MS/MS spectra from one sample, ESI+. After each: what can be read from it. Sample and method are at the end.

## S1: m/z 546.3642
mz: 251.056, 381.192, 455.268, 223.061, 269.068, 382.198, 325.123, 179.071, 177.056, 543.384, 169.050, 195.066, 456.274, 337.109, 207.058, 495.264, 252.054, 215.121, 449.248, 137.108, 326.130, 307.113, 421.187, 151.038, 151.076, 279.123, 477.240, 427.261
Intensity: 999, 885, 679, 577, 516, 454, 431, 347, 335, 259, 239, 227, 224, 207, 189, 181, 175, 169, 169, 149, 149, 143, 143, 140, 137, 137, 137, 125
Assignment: Ion formula probably C28H52NO9+. Another ion of the same compound would help confirm this. Retention time: 451 s.

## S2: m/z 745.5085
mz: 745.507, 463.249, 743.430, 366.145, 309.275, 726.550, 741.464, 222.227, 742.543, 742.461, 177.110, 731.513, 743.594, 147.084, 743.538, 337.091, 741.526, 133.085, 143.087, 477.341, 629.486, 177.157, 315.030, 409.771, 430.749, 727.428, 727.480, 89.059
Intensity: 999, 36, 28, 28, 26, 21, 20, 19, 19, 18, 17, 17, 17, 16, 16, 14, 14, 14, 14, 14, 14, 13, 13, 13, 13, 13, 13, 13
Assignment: Ion formula probably C38H74NaO12+. A better scan would help confirm this. Retention time: 454 s.

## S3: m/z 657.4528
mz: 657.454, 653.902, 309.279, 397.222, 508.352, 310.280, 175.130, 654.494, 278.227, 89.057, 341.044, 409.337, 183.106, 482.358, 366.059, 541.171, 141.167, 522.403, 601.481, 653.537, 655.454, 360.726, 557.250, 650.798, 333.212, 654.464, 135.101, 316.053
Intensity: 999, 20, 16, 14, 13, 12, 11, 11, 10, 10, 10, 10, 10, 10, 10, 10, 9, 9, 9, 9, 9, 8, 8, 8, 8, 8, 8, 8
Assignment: Ion formula probably C34H66NaO10+. Another ion of the same compound would help confirm this. Retention time: 456 s.

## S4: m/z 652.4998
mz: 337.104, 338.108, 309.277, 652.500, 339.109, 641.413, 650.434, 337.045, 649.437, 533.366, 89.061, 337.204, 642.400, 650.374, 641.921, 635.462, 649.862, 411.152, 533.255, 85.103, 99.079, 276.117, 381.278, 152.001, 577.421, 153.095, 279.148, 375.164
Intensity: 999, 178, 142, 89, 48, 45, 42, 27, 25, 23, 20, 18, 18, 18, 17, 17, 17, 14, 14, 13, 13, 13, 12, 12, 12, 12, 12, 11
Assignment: Ion formula probably C34H70NO10+. Retention time: 457 s.

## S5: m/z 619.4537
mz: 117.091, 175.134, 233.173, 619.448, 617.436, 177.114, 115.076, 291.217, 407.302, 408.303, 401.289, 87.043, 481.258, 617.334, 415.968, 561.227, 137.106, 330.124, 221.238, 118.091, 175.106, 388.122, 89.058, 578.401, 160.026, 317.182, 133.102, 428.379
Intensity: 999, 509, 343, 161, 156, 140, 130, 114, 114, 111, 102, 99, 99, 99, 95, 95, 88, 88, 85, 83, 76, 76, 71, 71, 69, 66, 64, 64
annotation: C6H13O2+, -, C12H25O4+, C35H64NaO7+ (precursor), -, -, C6H11O2+, C15H31O5+, C21H43O7+, -, -, -, -, -, -, -, -, -, -, -, -, -, -, -, -, -, C10H13+, -
Assignment: Ion formula probably C35H64NaO7+. Confidence 0.68. Retention time: 458 s.
Chance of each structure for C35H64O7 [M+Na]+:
- 10% Annonacin, CCCCCCCCCCCCC(O)C1CCC(C(O)CCCCC(O)CCCCCC(O)CC2=CC(C)OC2=O)O1
- 90% not listed

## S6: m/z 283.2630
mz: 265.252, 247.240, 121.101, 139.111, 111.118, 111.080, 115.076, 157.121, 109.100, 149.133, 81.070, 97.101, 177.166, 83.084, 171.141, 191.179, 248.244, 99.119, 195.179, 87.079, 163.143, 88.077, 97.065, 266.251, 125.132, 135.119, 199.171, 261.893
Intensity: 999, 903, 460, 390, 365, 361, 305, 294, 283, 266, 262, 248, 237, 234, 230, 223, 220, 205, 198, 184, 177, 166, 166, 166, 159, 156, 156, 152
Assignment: The ion is C18H35O2+. Retention time: 458 s.

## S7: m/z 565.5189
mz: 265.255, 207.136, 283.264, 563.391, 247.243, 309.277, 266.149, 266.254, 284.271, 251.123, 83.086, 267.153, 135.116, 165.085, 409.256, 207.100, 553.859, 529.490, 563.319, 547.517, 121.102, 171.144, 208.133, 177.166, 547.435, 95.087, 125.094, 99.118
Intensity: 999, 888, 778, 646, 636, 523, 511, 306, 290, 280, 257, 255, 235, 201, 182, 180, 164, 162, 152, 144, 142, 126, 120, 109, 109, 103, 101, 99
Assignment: The ion is C36H69O4+. Retention time: 460 s.

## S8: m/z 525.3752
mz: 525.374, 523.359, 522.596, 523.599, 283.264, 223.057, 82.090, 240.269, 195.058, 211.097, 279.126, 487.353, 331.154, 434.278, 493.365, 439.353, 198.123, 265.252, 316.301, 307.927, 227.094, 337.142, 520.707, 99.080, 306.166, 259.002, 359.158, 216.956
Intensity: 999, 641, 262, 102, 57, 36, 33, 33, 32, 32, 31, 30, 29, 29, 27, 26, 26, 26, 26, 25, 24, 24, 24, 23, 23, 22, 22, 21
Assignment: Ion formula probably C28H54NaO7+. A better scan would help confirm this. Retention time: 461 s.

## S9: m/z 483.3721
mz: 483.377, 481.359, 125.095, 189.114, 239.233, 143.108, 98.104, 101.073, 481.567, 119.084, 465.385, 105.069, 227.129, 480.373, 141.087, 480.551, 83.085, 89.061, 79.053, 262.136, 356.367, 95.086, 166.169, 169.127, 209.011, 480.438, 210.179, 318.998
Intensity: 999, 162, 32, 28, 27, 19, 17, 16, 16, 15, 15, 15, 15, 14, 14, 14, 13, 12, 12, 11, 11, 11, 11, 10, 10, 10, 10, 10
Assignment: Low-mass fragments fit 95.086 C7H11+, 83.085 C6H11+. Retention time: 463 s.

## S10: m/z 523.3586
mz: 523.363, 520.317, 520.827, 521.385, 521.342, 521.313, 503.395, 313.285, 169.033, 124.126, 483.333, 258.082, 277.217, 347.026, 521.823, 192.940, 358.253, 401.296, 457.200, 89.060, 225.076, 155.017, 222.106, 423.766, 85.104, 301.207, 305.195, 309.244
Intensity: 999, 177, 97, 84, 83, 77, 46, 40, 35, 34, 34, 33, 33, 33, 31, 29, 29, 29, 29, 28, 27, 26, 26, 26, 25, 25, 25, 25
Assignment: Ion formula probably C28H52NaO7+. A better scan would help confirm this. Retention time: 463 s.

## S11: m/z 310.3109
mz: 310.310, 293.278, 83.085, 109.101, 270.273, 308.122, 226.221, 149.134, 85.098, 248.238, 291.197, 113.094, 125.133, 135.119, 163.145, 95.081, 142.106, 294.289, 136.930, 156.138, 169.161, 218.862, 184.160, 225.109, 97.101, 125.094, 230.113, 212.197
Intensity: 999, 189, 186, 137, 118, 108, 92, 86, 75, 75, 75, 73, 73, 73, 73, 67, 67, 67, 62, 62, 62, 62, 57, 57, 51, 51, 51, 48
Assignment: Ion formula probably C20H40NO+. Retention time: 465 s.

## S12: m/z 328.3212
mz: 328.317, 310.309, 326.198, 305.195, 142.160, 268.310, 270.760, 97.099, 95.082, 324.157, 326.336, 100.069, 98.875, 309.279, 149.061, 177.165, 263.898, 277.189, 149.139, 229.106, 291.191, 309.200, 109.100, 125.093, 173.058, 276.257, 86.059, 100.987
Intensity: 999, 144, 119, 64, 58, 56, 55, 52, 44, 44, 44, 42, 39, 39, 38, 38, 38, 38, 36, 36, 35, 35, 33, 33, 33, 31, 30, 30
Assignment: Precursor loses H2O to 310.309. Low-mass fragments fit 86.059 C4H8NO+. Retention time: 466 s.

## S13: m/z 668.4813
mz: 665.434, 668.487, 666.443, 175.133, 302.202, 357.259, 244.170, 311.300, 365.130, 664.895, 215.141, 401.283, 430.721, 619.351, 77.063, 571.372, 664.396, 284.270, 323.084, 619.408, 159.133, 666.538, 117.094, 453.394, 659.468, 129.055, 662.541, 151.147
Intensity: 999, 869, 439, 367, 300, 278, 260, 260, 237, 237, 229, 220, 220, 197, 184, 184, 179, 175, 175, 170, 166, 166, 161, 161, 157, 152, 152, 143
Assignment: Low-mass fragments fit 129.055 C6H9O3+. Retention time: 468 s.

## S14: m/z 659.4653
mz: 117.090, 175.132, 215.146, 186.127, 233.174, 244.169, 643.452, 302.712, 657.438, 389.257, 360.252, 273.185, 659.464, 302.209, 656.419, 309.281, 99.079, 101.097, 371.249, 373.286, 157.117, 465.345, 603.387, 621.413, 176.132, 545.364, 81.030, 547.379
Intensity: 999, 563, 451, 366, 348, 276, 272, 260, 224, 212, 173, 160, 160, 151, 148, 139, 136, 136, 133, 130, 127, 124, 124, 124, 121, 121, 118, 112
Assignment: Low-mass fragments fit 101.097 C6H13O+. Retention time: 469 s.

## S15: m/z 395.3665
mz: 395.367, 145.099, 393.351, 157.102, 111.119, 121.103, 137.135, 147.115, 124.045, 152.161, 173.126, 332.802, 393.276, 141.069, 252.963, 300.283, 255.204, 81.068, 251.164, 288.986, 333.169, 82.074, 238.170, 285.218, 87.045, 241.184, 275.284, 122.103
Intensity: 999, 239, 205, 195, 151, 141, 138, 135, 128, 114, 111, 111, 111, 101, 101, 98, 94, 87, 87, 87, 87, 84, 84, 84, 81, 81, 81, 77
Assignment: Ion formula probably C29H47+. A better scan would help confirm this. Retention time: 471 s.

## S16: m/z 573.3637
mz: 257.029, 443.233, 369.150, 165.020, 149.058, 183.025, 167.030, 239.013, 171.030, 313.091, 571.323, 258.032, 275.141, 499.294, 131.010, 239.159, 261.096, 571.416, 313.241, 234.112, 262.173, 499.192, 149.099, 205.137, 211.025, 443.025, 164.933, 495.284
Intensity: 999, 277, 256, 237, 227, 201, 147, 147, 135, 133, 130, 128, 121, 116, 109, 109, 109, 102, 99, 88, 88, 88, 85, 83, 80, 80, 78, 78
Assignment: Ion formula probably C30H53O10+. A better scan would help confirm this. Retention time: 473 s.

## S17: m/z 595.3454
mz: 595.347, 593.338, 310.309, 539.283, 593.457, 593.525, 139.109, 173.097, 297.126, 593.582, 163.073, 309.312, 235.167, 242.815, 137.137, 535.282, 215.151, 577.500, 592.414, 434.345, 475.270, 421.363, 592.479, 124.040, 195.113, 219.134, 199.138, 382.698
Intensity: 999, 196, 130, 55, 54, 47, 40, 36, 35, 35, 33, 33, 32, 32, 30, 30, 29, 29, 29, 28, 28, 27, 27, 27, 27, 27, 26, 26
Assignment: Ion formula probably C30H52NaO10+. Another ion of the same compound would help confirm this. Retention time: 473 s.

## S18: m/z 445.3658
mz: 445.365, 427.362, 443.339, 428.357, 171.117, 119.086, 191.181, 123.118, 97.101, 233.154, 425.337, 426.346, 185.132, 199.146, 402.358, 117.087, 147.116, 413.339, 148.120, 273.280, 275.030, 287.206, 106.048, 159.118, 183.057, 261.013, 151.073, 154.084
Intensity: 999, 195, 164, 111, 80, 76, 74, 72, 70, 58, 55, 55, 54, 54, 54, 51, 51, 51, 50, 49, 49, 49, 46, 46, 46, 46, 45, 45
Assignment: The ion is C29H49O3+. A better scan would help confirm this. Retention time: 474 s.

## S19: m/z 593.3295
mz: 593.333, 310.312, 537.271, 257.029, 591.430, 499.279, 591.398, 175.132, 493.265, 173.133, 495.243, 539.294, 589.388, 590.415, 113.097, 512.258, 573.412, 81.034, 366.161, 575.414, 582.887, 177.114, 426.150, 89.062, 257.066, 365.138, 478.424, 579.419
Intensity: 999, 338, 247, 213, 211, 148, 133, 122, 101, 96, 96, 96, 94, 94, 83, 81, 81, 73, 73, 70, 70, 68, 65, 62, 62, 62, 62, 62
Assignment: Low-mass fragments fit 173.133 C13H17+, 81.034 C5H5O+. Retention time: 474 s.

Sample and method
Species: Homo sapiens
Mass spectrometer: maXis
Study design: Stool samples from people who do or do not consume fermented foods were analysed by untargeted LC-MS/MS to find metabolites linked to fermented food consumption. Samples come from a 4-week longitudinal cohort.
Material: feces
Study: Danone fermentation study
